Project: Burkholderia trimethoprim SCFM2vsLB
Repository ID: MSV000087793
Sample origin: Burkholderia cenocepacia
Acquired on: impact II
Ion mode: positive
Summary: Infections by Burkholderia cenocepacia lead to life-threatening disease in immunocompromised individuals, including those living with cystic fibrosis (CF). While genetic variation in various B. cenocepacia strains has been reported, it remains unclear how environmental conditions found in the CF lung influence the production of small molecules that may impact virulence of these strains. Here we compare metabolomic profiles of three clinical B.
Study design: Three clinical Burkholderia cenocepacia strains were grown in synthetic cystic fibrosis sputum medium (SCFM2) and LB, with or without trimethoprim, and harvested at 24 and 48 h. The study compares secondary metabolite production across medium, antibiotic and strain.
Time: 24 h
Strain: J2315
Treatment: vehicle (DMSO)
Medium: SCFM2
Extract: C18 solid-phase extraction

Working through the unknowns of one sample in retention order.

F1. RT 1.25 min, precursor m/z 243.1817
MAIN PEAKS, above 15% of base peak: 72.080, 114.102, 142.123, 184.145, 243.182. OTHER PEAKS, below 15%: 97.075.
Ion formula probably C11H23N4O2+.
Peak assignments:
  243.182 C11H23N4O2+ precursor
  184.145 C9H18N3O+ loss of C2H5NO
  142.123 C8H16NO+
  114.102 C5H12N3+
  97.075 C5H9N2+
  72.080 C4H10N+

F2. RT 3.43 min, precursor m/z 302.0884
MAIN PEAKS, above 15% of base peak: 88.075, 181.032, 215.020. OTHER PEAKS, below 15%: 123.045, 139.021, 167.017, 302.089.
Likely formula C13H19NO3S2 ([M+H]+, ion C13H20NO3S2+).
Peak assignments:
  302.089 C13H20NO3S2+ precursor
  215.020 C9H11O2S2+ loss of C4H9NO
  181.032 C9H9O2S+
  167.017 C8H7O2S+
  139.021 C7H7OS+
  123.045 C7H7O2+
  88.075 C4H10NO+

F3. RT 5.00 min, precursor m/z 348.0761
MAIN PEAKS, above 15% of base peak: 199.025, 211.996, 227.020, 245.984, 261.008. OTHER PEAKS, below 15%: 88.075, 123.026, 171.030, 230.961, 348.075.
Ion formula probably C14H22NO3S3+.
Peak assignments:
  348.075 C14H22NO3S3+ precursor
  261.008 C10H13O2S3+ loss of C4H9NO
  230.961 C8H7O2S3+
  227.020 C10H11O2S2+
  199.025 C9H11OS2+
  171.030 C8H11S2+
  123.026 C7H7S+

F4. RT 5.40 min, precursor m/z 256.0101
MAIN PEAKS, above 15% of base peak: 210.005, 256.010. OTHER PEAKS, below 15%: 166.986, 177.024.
Likely formula C10H9NO3S2 ([M+H]+, ion C10H10NO3S2+). This scan alone may not settle the call.
Structure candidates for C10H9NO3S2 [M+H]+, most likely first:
  2-[(6-methoxy-1,3-benzothiazol-2-yl)sulfanyl]acetic acid, COc1ccc2nc(SCC(=O)O)sc2c1, p=0.41
  2-[(5-methoxy-1,3-benzothiazol-2-yl)sulfanyl]acetic acid, COc1ccc2sc(SCC(=O)O)nc2c1, p=0.09
  other, p=0.50
Peak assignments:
  256.010 C10H10NO3S2+ precursor
  210.005 C9H8NOS2+ loss of CH2O2

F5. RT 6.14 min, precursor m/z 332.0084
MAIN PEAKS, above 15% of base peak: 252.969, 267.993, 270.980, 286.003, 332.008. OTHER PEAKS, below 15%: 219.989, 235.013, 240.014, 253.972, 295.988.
Ion formula probably C12H11KN3O4S+. Another ion of the same compound would help confirm this.
Peak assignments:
  332.008 C12H11KN3O4S+ precursor
  295.988 C12H7KN3O2S+ loss of 2 H2O
  286.003 C11H9KN3O2S+ loss of CH2O2
  267.993 C11H7KN3OS+ loss of CH2O2 + H2O
  240.014 C10H7KN3O2+ loss of C2H4O2S
  235.013 C8H8KN2O4+ loss of C4H3NS

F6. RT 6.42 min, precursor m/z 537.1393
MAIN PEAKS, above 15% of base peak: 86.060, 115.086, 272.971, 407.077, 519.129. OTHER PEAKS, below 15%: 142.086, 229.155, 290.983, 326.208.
Losses from the precursor: H2O to 519.129. By mass alone: 115.086 C5H11N2O+, 86.060 C4H8NO+.

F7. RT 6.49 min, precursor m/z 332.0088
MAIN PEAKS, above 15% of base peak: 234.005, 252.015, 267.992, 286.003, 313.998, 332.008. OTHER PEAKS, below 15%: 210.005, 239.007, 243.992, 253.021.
Likely metal adduct ion.

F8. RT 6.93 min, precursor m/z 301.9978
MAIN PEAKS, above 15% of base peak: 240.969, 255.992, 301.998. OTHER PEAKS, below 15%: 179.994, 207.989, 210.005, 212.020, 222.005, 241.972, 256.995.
Likely metal adduct ion.

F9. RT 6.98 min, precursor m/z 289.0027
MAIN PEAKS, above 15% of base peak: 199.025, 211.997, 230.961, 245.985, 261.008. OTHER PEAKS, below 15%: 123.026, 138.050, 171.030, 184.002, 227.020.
Likely formula C11H12O3S3 ([M+H]+, ion C11H13O3S3+).
Structure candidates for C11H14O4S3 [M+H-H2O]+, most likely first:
  CSc1c(O)c(SC)c(SC)c(O)c1CC(=O)O, p=0.11
  other, p=0.89
Peak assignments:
  261.008 C10H13O2S3+ loss of CO
  230.961 C8H7O2S3+ loss of C3H6O
  227.020 C10H11O2S2+ loss of CH2OS
  199.025 C9H11OS2+ loss of C2H2O2S
  171.030 C8H11S2+
  123.026 C7H7S+

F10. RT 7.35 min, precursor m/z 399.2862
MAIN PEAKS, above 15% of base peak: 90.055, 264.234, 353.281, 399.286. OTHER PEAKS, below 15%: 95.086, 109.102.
Ion formula probably C21H39N2O5+.
Peak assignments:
  399.286 C21H39N2O5+ precursor
  353.281 C20H37N2O3+ loss of CH2O2
  264.234 C17H30NO+
  109.102 C8H13+
  95.086 C7H11+
  90.055 C3H8NO2+

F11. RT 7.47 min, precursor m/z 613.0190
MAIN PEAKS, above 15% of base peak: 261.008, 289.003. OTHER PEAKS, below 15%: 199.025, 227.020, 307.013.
Ranked ion formulas (unconfirmed): C19H17O23+ (score 0.10, explains 100%).

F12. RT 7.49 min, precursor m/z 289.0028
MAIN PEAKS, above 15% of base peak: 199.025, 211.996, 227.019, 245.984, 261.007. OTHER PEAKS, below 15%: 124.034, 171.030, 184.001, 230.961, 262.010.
Likely formula C11H12O3S3 ([M+H]+, ion C11H13O3S3+).
Structure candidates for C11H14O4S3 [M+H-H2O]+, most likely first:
  CSc1c(O)c(SC)c(SC)c(O)c1CC(=O)O, p=0.11
  other, p=0.89
Peak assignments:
  261.007 C10H13O2S3+ loss of CO
  230.961 C8H7O2S3+ loss of C3H6O
  227.019 C10H11O2S2+ loss of CH2OS
  199.025 C9H11OS2+ loss of C2H2O2S
  171.030 C8H11S2+

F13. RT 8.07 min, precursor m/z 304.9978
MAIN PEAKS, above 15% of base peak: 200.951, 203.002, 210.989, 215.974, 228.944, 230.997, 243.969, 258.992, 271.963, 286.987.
Ion formula probably C11H13O4S3+.
Structure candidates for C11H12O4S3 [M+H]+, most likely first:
  CSC1=C(CC(=O)O)C(=O)C(SC)=C(SC)C1=O (in silico), p=0.12
  other, p=0.88
Peak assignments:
  286.987 C11H11O3S3+ loss of H2O
  258.992 C10H11O2S3+ loss of CH2O2
  230.997 C9H11OS3+ loss of C2H2O3
  228.944 C8H5O2S3+ loss of C3H8O2
  210.989 C9H7O2S2+ loss of C2H6O2S
  203.002 C8H11S3+
  200.951 C7H5OS3+

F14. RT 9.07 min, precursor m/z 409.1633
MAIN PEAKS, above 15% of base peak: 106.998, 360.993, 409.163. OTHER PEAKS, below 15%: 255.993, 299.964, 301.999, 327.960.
Ion formula probably C22H26NaO6+. Another ion of the same compound would help confirm this.

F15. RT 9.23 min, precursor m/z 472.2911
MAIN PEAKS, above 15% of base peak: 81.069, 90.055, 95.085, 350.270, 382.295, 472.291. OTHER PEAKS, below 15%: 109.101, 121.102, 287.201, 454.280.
Likely formula C24H41NO8 ([M+H]+, ion C24H42NO8+). Class: Carboxylic acids and derivatives. This scan alone may not settle the call.
Peak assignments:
  472.291 C24H42NO8+ precursor
  454.280 C24H40NO7+ loss of H2O
  382.295 C22H40NO4+ loss of C2H2O4
  350.270 C21H36NO3+
  121.102 C9H13+
  109.101 C8H13+
  95.085 C7H11+
  90.055 C3H8NO2+
  81.069 C6H9+
